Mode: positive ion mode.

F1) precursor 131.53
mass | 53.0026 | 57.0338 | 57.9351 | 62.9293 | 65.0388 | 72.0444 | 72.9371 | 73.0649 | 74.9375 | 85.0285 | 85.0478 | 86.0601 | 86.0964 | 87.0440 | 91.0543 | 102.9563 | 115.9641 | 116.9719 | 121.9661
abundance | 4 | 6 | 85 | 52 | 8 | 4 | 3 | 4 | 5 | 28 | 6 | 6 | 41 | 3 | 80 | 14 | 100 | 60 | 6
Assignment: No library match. Formula: undetermined. RT = 8.2 min

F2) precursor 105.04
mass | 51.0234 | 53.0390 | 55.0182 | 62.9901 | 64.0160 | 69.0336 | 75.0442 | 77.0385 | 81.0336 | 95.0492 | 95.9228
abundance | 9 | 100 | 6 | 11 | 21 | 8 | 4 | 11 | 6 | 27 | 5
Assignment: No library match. Formula: undetermined. RT = 8.3 min

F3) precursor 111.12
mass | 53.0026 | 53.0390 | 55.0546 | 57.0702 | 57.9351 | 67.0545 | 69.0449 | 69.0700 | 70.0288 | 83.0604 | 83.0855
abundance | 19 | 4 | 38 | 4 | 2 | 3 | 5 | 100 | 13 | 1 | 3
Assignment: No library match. Formula: undetermined. RT = 8.3 min

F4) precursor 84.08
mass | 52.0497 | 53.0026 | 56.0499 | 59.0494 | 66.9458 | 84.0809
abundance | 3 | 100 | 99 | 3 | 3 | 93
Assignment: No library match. Formula: undetermined. Fragments with one fitting formula: 56.0499 C3H6N+. RT = 8.3 min

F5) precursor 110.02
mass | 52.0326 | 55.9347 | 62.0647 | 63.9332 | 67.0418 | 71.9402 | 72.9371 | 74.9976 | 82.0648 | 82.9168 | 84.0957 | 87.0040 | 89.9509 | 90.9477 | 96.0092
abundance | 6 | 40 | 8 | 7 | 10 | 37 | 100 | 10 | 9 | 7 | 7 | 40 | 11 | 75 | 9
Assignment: Likely inorganic or metal-containing ion. Estimated probability 0.80. RT = 8.3 min

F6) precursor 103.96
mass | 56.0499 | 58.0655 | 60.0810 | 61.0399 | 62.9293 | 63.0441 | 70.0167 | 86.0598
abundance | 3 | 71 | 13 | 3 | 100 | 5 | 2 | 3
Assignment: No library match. Formula: undetermined. RT = 8.4 min

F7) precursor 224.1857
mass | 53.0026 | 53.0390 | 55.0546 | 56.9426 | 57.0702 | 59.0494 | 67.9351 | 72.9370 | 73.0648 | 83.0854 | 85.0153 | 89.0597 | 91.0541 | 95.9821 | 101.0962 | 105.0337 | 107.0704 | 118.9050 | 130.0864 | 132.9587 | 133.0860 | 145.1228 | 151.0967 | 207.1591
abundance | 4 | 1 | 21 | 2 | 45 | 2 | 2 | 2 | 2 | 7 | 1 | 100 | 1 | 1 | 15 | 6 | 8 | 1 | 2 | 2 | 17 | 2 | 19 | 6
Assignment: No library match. Formula: undetermined. Fragments with one fitting formula: 151.0967 C6H15O4+, 107.0704 C4H11O3+. RT = 8.4 min

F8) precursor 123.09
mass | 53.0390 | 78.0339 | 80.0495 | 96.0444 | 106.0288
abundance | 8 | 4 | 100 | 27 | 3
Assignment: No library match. Formula: undetermined. Fragments with one fitting formula: 80.0495 C5H6N+. RT = 8.4 min

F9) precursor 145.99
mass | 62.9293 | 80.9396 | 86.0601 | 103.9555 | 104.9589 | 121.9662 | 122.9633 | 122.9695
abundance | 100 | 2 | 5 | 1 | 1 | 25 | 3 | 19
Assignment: Likely inorganic or metal-containing ion. Estimated probability 0.80. RT = 8.4 min

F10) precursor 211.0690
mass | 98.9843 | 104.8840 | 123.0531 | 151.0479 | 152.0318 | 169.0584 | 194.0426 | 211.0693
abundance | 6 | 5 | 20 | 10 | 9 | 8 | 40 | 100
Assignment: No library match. Formula: undetermined. RT = 8.4 min

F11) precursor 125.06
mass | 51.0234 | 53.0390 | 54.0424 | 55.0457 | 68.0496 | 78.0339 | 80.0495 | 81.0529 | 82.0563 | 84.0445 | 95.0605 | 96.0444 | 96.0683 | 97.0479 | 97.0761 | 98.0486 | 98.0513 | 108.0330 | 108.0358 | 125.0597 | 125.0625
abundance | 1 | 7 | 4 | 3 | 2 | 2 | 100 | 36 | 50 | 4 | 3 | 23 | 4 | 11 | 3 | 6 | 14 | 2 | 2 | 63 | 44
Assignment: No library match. Formula: undetermined. Fragments with one fitting formula: 96.0444 C5H6NO+, 80.0495 C5H6N+, 53.0390 C4H5+. RT = 8.5 min

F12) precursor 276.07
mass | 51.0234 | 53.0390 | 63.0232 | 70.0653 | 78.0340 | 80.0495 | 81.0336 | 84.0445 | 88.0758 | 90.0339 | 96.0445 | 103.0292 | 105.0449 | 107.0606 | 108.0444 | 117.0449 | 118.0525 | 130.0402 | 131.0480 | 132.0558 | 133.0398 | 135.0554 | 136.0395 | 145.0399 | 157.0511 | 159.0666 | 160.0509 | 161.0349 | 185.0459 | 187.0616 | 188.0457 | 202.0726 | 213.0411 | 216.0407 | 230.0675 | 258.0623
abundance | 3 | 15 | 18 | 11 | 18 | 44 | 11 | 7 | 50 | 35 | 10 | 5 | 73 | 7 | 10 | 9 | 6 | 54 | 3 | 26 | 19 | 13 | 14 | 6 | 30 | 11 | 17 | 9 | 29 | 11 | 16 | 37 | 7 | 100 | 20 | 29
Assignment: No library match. Formula: undetermined. Fragments with one fitting formula: 108.0444 C6H6NO+, 96.0445 C5H6NO+, 90.0339 C6H4N+, 88.0758 C4H10NO+, 84.0445 C4H6NO+, 81.0336 C5H5O+, 80.0495 C5H6N+, 78.0340 C5H4N+, 70.0653 C4H8N+, 63.0232 C5H3+, 53.0390 C4H5+. RT = 8.5 min

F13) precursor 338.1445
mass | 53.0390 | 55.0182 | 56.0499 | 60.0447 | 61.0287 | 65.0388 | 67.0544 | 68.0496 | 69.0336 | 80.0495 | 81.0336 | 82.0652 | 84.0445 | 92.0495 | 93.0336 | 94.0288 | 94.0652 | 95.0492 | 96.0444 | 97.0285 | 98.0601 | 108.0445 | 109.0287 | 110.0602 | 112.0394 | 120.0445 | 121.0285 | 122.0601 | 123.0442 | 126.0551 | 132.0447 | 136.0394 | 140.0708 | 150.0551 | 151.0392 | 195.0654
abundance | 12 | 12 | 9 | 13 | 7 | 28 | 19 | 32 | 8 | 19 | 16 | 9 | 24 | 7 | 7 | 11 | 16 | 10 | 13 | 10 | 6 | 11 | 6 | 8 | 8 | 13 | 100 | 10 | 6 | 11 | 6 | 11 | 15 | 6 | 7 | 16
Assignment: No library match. Formula: undetermined. Fragments with one fitting formula: 140.0708 C7H10NO2+, 126.0551 C6H8NO2+, 123.0442 C7H7O2+, 122.0601 C7H8NO+, 112.0394 C5H6NO2+, 110.0602 C6H8NO+, 109.0287 C6H5O2+, 108.0445 C6H6NO+, 98.0601 C5H8NO+, 97.0285 C5H5O2+, 96.0444 C5H6NO+, 95.0492 C6H7O+, 94.0652 C6H8N+, 94.0288 C5H4NO+, 93.0336 C6H5O+, 92.0495 C6H6N+, 84.0445 C4H6NO+, 82.0652 C5H8N+, 81.0336 C5H5O+, 80.0495 C5H6N+, 69.0336 C4H5O+, 68.0496 C4H6N+, 67.0544 C5H7+, 65.0388 C5H5+, 61.0287 C2H5O2+, 60.0447 C2H6NO+, 56.0499 C3H6N+, 55.0182 C3H3O+, 53.0390 C4H5+. RT = 8.5 min

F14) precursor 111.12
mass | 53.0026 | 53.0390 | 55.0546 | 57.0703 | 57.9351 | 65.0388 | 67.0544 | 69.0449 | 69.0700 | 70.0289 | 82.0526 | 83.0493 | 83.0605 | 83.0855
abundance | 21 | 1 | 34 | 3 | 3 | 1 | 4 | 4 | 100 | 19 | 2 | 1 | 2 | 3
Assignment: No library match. Formula: undetermined. RT = 8.5 min

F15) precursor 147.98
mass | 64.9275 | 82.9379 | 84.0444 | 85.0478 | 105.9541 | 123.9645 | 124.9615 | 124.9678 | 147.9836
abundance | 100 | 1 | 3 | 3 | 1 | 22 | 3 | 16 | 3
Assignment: Likely inorganic or metal-containing ion. Estimated probability 0.80. RT = 8.5 min

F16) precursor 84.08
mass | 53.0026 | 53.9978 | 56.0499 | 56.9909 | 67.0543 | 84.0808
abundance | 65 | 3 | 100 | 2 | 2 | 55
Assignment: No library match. Formula: undetermined. Fragments with one fitting formula: 56.0499 C3H6N+. RT = 8.5 min

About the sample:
Acquired on: Q Exactive
Study design: Reference metabolite standards were measured by pHILIC and HILIC LC-MS and MS/MS for metabolite identification. Standards were split into three mixtures to limit solubility, co-elution and isomer problems.
Run details: method: MS/MS fragmentation, positive mode; material: metabolite standard mixture 2 (amino acids, organic acids, sugars, lactones, carnitine, choline); run type: standard
Data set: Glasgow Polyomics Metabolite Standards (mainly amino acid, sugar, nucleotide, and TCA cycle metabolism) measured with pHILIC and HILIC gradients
